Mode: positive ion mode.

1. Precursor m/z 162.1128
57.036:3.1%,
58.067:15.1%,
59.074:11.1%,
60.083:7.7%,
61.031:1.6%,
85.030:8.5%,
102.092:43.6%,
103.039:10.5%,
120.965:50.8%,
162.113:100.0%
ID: The ion is C7H16NO3+. Observed at 22 s.

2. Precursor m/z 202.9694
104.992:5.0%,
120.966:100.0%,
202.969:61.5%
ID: Likely salt cluster ion: C2H6O6PNa2+. Observed at 23 s.

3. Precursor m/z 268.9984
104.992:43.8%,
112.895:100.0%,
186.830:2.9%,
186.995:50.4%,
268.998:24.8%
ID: Likely salt cluster ion: C6H9O6Na4+. Observed at 23 s.

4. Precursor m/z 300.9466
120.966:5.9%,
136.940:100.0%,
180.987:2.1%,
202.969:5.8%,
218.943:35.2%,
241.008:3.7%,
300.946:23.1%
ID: Reads as inorganic or metal-containing ion. Observed at 23 s.

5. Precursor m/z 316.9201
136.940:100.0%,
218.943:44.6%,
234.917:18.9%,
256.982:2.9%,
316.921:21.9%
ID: Likely salt cluster ion: C4H9O8PNaK2+. Observed at 23 s.

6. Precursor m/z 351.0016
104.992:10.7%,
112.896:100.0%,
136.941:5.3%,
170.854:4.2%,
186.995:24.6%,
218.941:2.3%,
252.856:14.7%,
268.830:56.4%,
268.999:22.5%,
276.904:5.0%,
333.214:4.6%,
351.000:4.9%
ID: Reads as inorganic or metal-containing ion. Observed at 23 s.

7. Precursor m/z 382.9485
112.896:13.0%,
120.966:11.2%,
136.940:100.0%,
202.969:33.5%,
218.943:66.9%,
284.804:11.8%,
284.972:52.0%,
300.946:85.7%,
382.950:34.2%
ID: Reads as inorganic or metal-containing ion. Observed at 23 s.

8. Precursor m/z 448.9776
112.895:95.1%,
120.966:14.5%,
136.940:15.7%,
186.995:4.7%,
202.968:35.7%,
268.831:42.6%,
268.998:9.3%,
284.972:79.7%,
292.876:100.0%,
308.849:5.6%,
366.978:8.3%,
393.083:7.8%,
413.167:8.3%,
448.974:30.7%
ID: Reads as inorganic or metal-containing ion. Observed at 24 s.

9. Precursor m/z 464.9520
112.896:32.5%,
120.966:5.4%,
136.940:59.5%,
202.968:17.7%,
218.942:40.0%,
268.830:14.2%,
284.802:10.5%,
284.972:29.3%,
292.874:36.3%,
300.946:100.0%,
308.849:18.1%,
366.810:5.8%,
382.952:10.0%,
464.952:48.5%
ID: Reads as inorganic or metal-containing ion. Observed at 24 s.

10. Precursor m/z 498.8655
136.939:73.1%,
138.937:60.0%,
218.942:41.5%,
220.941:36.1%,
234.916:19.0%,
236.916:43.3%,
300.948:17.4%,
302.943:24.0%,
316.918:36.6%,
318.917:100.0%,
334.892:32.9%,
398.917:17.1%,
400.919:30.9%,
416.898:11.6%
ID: Reads as inorganic or metal-containing ion. Observed at 24 s.

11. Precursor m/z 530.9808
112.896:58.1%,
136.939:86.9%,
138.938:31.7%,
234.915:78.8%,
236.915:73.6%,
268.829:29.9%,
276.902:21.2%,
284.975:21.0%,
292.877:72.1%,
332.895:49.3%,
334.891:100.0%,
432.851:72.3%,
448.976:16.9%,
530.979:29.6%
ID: Reads as inorganic or metal-containing ion. Observed at 24 s.

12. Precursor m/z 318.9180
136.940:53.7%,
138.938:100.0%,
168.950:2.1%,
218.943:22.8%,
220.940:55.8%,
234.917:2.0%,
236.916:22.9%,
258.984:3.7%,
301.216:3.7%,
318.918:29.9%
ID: Reads as inorganic or metal-containing ion. Observed at 25 s.

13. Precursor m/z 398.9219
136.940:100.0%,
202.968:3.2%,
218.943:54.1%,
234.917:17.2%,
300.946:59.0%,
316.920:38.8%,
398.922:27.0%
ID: Reads as inorganic or metal-containing ion. Observed at 25 s.

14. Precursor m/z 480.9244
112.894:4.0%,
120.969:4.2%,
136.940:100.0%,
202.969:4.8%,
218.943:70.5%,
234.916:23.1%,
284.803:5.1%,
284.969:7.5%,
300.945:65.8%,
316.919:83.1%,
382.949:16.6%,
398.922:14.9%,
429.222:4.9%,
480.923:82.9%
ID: Reads as inorganic or metal-containing ion. Observed at 25 s.

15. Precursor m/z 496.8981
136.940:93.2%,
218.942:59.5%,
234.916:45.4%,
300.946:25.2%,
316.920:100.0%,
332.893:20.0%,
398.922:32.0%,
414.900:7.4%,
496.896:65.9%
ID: Reads as inorganic or metal-containing ion. Observed at 26 s.

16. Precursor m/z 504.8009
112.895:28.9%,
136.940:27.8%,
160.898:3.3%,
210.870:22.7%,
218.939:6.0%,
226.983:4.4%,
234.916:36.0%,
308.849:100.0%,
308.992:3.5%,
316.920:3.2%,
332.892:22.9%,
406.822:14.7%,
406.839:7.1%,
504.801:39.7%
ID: Reads as inorganic or metal-containing ion. Observed at 26 s.

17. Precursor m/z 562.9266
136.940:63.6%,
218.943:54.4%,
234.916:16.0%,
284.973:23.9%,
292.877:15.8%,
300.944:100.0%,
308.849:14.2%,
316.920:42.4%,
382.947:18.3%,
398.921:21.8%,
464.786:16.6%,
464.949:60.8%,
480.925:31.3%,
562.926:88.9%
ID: Reads as inorganic or metal-containing ion. Observed at 26 s.

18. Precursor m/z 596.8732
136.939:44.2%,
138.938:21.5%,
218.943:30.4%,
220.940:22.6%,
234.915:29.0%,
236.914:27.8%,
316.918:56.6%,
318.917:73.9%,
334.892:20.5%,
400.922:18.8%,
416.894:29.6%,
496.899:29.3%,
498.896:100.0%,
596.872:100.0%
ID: Reads as inorganic or metal-containing ion. Observed at 26 s.

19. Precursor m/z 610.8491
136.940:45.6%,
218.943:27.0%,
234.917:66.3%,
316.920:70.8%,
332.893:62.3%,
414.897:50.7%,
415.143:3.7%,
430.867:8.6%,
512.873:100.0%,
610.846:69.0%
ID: Reads as inorganic or metal-containing ion. Observed at 26 s.

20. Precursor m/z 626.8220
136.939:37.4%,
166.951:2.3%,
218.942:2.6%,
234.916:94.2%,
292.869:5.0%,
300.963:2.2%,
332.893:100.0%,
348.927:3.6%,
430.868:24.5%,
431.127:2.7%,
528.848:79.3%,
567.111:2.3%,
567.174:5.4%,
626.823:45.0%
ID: Reads as inorganic or metal-containing ion. Observed at 26 s.

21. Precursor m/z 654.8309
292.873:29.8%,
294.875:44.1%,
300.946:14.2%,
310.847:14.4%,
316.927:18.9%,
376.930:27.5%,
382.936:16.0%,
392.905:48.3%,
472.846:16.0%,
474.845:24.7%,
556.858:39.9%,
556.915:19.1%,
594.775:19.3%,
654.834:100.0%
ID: Reads as inorganic or metal-containing ion. This scan alone may not settle the call. Observed at 26 s.

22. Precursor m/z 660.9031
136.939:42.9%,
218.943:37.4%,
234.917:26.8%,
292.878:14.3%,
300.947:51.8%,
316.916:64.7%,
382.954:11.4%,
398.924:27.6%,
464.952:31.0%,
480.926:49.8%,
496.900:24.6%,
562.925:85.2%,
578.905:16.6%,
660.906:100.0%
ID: Reads as inorganic or metal-containing ion. Observed at 27 s.

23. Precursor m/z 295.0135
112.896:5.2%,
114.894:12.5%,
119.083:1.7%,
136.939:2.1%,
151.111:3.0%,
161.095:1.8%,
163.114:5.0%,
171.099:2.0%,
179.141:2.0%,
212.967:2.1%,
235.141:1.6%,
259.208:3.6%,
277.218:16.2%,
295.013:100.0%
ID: Reads as inorganic or metal-containing ion. This scan alone may not settle the call. Observed at 27 s.

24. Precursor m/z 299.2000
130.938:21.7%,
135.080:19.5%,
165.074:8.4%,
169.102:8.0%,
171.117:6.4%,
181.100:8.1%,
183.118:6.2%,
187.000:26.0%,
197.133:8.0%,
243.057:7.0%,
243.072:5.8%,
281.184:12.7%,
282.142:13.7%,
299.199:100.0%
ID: Ion formula probably C20H27O2+. Observed at 28 s.

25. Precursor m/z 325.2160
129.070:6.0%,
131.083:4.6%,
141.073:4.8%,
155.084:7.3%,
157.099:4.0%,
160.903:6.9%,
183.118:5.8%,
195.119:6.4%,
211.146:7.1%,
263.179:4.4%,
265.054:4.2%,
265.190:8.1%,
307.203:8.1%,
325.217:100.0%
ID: The ion is C22H29O2+. Observed at 28 s.

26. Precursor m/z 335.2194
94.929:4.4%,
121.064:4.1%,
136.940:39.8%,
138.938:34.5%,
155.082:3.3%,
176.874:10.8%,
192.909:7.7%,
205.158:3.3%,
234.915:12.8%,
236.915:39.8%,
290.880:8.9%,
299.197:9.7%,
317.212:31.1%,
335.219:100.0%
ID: Ion formula probably C20H31O4+. Observed at 28 s.

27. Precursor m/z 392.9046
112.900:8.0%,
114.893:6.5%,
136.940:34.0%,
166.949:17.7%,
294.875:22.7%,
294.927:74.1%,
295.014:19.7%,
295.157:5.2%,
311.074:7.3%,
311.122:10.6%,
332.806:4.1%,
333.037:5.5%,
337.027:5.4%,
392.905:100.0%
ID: Reads as inorganic or metal-containing ion. Observed at 29 s.

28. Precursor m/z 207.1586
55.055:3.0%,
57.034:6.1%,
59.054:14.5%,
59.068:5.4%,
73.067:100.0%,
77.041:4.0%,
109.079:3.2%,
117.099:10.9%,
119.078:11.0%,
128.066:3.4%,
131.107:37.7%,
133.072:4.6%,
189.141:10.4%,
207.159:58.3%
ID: Ion formula probably C10H23O4+. This scan alone may not settle the call. Some main peaks are unassigned, so the spectrum may be mixed. Observed at 30 s.

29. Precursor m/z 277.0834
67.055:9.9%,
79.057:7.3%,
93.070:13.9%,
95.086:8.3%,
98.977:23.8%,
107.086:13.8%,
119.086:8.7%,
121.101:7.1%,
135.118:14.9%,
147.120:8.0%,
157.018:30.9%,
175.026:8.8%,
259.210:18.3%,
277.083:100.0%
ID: By mass alone: 135.118 C10H15+, 121.101 C9H13+, 119.086 C9H11+, 107.086 C8H11+, 95.086 C7H11+, 93.070 C7H9+, 67.055 C5H7+. Observed at 33 s.

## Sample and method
Organism: Rattus norvegicus
Sample metadata: method: reversed phase LC-QTOF; genotype: low capacity runner; feeding state: Fed; treatment: caloric restriction 40%; time: 52 weeks of diet; material: plasma
Dataset: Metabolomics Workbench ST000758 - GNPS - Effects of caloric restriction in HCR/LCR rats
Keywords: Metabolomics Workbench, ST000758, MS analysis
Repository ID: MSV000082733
